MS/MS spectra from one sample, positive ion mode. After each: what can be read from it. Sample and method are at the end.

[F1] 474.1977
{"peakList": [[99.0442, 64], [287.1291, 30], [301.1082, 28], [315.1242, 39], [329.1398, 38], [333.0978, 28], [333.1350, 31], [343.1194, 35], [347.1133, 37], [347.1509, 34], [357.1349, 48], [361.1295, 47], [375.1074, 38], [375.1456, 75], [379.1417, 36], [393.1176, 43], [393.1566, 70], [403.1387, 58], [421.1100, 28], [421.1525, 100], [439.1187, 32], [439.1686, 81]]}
C21H32NO11+; most likely C21H28O11 as [M+NH4]+. No structure assigned. Eluted at 4.2 min.

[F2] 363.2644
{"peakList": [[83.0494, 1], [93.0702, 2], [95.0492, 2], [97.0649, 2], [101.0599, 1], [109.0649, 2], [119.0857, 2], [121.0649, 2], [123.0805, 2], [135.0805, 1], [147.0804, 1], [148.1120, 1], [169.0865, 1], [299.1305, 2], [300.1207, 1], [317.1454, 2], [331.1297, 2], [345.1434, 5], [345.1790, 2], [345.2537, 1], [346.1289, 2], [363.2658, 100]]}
Tentative composition C21H35N2O3+. Eluted at 4.2 min.

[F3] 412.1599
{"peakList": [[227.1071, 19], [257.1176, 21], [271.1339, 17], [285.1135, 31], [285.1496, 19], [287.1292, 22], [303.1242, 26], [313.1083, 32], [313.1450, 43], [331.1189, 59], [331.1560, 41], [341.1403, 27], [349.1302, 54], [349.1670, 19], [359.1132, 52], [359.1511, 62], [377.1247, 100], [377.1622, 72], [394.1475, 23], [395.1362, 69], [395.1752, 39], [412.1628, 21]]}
C19H26NO9+; most likely C19H22O9 as [M+NH4]+. No structure assigned. Eluted at 4.2 min.

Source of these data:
Source given for the study: environmental samples
MS platform: Q Exactive
Study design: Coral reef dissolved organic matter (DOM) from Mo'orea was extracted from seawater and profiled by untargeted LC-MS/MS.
Method: Q Exactive LC-MS/MS, PPL extract
Setting: coral reef, Mo'orea
Material: seawater DOM (PPL extract)
Study: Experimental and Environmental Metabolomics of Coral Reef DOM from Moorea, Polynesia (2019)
